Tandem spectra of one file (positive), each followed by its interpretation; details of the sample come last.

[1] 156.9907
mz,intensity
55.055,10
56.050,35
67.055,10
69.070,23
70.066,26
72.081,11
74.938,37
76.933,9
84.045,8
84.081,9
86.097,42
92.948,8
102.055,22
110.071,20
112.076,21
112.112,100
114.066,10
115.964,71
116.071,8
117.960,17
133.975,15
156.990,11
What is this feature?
Likely inorganic or metal-containing ion. This scan alone may not settle the call. RT 340 s.

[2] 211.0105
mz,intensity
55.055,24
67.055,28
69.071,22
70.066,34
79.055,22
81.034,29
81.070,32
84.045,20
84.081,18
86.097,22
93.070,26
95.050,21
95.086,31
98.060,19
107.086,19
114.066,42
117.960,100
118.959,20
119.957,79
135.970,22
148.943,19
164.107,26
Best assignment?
Not annotated. RT 344 s.

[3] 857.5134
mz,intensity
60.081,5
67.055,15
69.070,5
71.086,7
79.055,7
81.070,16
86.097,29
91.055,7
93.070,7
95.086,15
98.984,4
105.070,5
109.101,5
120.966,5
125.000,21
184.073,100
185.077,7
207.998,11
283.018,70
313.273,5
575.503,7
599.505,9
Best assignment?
Small ions: 109.101 C8H13+, 95.086 C7H11+, 93.070 C7H9+, 91.055 C7H7+, 86.097 C5H12N+, 81.070 C6H9+, 79.055 C6H7+, 71.086 C5H11+, 69.070 C5H9+, 67.055 C5H7+. RT 336 s.

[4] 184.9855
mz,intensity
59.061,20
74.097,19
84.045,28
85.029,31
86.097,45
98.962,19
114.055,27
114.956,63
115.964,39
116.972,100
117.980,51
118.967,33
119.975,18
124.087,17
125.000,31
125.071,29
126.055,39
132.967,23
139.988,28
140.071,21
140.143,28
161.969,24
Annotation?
Likely inorganic or metal-containing ion. This scan alone may not settle the call. RT 336 s.

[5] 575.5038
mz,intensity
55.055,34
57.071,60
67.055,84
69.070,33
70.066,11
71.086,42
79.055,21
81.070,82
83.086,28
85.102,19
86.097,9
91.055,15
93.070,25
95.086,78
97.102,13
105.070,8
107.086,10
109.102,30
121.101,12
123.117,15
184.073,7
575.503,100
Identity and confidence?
Small ions: 123.117 C9H15+, 109.102 C8H13+, 107.086 C8H11+, 105.070 C8H9+, 97.102 C7H13+, 95.086 C7H11+, 93.070 C7H9+, 91.055 C7H7+, 86.097 C5H12N+, 85.102 C6H13+, 83.086 C6H11+, 81.070 C6H9+, 79.055 C6H7+, 71.086 C5H11+, 70.066 C4H8N+, 69.070 C5H9+, 67.055 C5H7+, 57.071 C4H9+, 55.055 C4H7+. Possible markers: 91.055 (benzyl or tropylium). RT 343 s.

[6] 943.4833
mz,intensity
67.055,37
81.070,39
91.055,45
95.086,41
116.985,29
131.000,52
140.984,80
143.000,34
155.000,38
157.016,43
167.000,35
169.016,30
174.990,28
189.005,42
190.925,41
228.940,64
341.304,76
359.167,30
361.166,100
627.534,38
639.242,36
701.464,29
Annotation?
Small ions: 95.086 C7H11+, 91.055 C7H7+, 81.070 C6H9+, 67.055 C5H7+. Possible markers: 91.055 (benzyl or tropylium). RT 342 s.

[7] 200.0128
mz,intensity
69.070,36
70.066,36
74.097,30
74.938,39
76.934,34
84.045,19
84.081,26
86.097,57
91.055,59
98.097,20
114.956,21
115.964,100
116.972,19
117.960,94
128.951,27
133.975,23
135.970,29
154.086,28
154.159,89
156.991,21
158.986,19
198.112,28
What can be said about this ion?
Likely inorganic or metal-containing ion. This scan alone may not settle the call. RT 342 s.

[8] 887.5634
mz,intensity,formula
67.055,35,C5H7+
69.070,13,C5H9+
71.086,24,C5H11+
79.055,26,C6H7+
81.070,35,C6H9+
83.086,10,C6H11+
85.102,14,C6H13+
91.055,39,C7H7+
93.070,20,C7H9+
95.086,35,C7H11+
98.984,9,H4O4P+
105.070,24,C8H9+
109.101,14,C8H13+
119.086,17,C9H11+
131.085,10,C10H11+
133.101,12,C10H13+
269.226,11,
341.304,63,
342.307,14,
627.533,100,
628.536,39,
629.546,10,
Identity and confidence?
Ion formula probably C47H84O13P+. RT 344 s.

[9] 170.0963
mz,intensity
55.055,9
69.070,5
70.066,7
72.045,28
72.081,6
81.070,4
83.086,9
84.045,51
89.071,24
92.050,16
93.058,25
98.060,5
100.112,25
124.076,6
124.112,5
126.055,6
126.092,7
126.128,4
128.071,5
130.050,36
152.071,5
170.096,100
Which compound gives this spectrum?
The ion is C12H12N+. Much of the strong signal is not assigned to this ion. RT 337 s.

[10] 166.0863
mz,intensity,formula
83.061,7,
103.054,6,C8H7+
107.061,25,
120.081,100,C8H10N+ phenylalanine immonium
121.084,8,
124.051,5,
124.087,25,
125.082,7,
142.967,7,
148.087,19,
166.086,7,C9H12NO2+ (precursor)
Annotation?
Likely Phenylalanine, NC(Cc1ccccc1)C(=O)O (C9H11NO2, [M+H]+). Class: Carboxylic acids and derivatives. RT 338 s.
Possible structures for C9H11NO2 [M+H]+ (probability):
- Phenylalanine, NC(Cc1ccccc1)C(=O)O 0.87
- none of these 0.13

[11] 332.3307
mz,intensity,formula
57.071,8,C4H9+
58.066,39,C3H8N+
69.070,4,C5H9+
81.070,4,C6H9+
91.055,100,C7H7+
92.058,8,
95.086,5,C7H11+
240.268,25,
313.273,5,
332.330,90,C23H42N+ (precursor)
What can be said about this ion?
[M]+ of C23H42N; a weak lead is Benzyl-dimethyl-tetradecylammonium, CCCCCCCCCCCCCC[N+](C)(C)Cc1ccccc1 or something close to it. Class: Benzene and substituted derivatives. RT 336 s.
Possible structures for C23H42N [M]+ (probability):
- Benzyl-dimethyl-tetradecylammonium, CCCCCCCCCCCCCC[N+](C)(C)Cc1ccccc1 0.60
- none of these 0.40

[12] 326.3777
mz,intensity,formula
55.055,2,C4H7+
57.071,8,C4H9+
58.066,4,C3H8N+
67.055,3,
69.070,2,C5H9+
71.086,3,C5H11+
72.081,3,C4H10N+
79.055,2,
81.070,3,
83.086,2,C6H11+
85.102,2,C6H13+
91.055,2,
93.070,2,
95.086,2,
107.086,2,
109.101,2,
186.222,14,C12H28N+
187.225,2,
275.200,2,
293.210,12,
294.214,3,
326.378,100,C22H48N+ (precursor)
Annotation?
Likely Didecyl-dimethylammonium, CCCCCCCCCC[N+](C)(C)CCCCCCCCCC or a close isomer (C22H48N, [M]+). Class: Organonitrogen compounds. RT 339 s.
Possible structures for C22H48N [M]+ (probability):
- Didecyl-dimethylammonium, CCCCCCCCCC[N+](C)(C)CCCCCCCCCC 0.88
- none of these 0.12

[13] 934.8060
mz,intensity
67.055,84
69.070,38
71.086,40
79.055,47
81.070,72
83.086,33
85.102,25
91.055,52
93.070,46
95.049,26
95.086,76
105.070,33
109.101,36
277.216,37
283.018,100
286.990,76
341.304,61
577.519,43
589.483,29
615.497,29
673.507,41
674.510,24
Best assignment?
Small ions: 109.101 C8H13+, 105.070 C8H9+, 95.086 C7H11+, 95.049 C6H7O+, 93.070 C7H9+, 91.055 C7H7+, 85.102 C6H13+, 83.086 C6H11+, 81.070 C6H9+, 79.055 C6H7+, 71.086 C5H11+, 69.070 C5H9+, 67.055 C5H7+. Possible markers: 91.055 (benzyl or tropylium). RT 337 s.

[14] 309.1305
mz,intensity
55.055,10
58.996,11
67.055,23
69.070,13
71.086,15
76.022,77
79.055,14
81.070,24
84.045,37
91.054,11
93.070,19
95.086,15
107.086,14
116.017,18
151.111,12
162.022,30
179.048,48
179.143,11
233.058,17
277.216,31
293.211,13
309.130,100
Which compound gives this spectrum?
Small ions: 107.086 C8H11+, 95.086 C7H11+, 93.070 C7H9+, 91.054 C7H7+, 84.045 C4H6NO+, 81.070 C6H9+, 79.055 C6H7+, 71.086 C5H11+, 69.070 C5H9+, 67.055 C5H7+. Possible markers: 84.045 (glutamate or glutamine fragment). Candidate ion formulas, none certain: C12H25N2O3S2+ 0.09. RT 337 s.

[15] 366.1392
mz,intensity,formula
55.055,22,C4H7+
57.071,16,C4H9+
60.045,37,C2H6NO+
67.055,27,C5H7+
69.070,21,C5H9+
71.086,17,C5H11+
81.070,23,C6H9+
84.045,32,C4H6NO+
95.086,27,C7H11+
96.045,33,C5H6NO+
97.029,22,C5H5O2+
98.060,30,C5H8NO+
126.055,67,C6H8NO2+
138.055,83,C7H8NO2+
144.065,86,C6H10NO3+
168.065,23,C8H10NO3+
184.073,17,C9H12O4+•
186.076,100,C8H12NO4+
204.086,82,C8H14NO5+
275.201,16,
293.210,21,
366.137,23,C14H24NO10+ (precursor)
Which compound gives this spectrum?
Likely Gal.beta.1-4GlcNAc, CC(=O)NC1C(O)OC(CO)C(OC2OC(CO)C(O)C(O)C2O)C1O or a close isomer (C14H25NO11, [M+H-H2O]+). Class: Organooxygen compounds. RT 340 s.
Possible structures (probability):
- Glycan Lacto-N-biose, CC(=O)NC1C(O)OC(CO)C(O)C1OC1OC(CO)C(O)C(O)C1O as [M+H-H2O]+ 0.17
- Gal.beta.1-4GlcNAc, CC(=O)NC1C(O)OC(CO)C(OC2OC(CO)C(O)C(O)C2O)C1O as [M+H-H2O]+ 0.08
- GlcNAcbeta1-3Galbeta, CC(=O)NC1C(OC2C(O)C(O)OC(CO)C2O)OC(CO)C(O)C1O as [M+H-H2O]+ 0.04
- CC(=O)NC1C2OCC(O2)C(OC2OC(CO)C(O)C(O)C2O)C1O as [M+H]+ 0.04
- none of these 0.67

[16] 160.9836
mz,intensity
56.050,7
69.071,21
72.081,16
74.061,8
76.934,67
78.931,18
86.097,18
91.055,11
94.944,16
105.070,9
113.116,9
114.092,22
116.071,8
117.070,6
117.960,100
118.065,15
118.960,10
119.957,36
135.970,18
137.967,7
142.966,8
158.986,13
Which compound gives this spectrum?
No annotation. RT 342 s.

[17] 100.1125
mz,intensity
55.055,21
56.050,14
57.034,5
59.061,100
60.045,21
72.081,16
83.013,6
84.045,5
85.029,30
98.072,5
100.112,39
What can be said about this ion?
The ion is C6H14N+. May be an in-source fragment. Much of the strong signal is not assigned to this ion. RT 339 s.

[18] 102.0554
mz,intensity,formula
55.055,10,
56.050,28,C3H6N+
57.034,9,C3H5O+
57.071,7,
58.066,41,C3H8N+
59.061,100,
60.045,50,C2H6NO+
60.081,5,
72.081,8,
74.097,5,
84.045,13,C4H6NO+
84.081,5,
85.029,89,C4H5O2+
86.032,5,
86.061,5,
100.076,18,
100.112,11,
102.055,46,C4H8NO2+ (precursor)
What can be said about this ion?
The ion is C4H8NO2+. RT 340 s.

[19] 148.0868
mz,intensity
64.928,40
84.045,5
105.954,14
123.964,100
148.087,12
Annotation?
Ion formula probably C8H10N3+. May be an in-source fragment. Much of the strong signal is not assigned to this ion. RT 336 s.

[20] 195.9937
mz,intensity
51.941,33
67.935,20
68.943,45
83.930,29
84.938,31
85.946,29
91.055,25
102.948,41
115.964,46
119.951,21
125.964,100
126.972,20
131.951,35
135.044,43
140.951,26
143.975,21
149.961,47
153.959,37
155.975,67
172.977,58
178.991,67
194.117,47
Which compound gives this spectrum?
Likely inorganic or metal-containing ion. RT 341 s.

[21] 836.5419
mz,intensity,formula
67.055,56,C5H7+
69.070,17,C5H9+
70.066,46,C4H8N+
71.086,34,C5H11+
79.055,34,C6H7+
81.070,57,C6H9+
84.045,16,C4H6NO+
84.081,27,C5H10N+
86.097,86,C5H12N+
91.055,49,C7H7+
93.070,27,C7H9+
95.086,42,C7H11+
105.070,24,C8H9+
109.101,21,C8H13+
117.070,16,C9H9+
125.000,21,C2H6O4P+
131.085,17,C10H11+
184.073,100,C5H15NO4P+
575.503,32,C37H67O4+
651.533,96,
652.531,38,
653.542,18,
Best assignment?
Likely formula C46H78NO10P ([M+H]+, ion C46H79NO10P+). Class: Glycerophospholipids. This scan alone may not settle the call. RT 345 s.

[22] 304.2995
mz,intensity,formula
55.055,4,C4H7+
58.066,32,C3H8N+
67.055,4,C5H7+
69.034,4,
79.055,4,C6H7+
81.070,4,C6H9+
91.055,100,C7H7+
92.058,7,
95.086,5,C7H11+
113.060,27,
119.086,4,C9H11+
133.101,4,C10H13+
167.993,11,
212.237,22,C14H30N+
302.306,9,
304.299,89,C21H38N+ (precursor)
Identity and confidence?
[M]+ of C21H38N; a weak lead is Benzododecinium, CCCCCCCCCCCC[N+](C)(C)Cc1ccccc1 or something close to it. Class: Benzene and substituted derivatives. RT 336 s.
Possible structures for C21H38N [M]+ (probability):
- Benzododecinium, CCCCCCCCCCCC[N+](C)(C)Cc1ccccc1 0.63
- none of these 0.37

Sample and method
Mass spectrometer: Q Exactive Plus
Study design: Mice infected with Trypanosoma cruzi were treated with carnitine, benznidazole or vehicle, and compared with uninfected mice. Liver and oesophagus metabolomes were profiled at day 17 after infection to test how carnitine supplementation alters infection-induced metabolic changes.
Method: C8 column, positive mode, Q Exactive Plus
Run type: blank
Study: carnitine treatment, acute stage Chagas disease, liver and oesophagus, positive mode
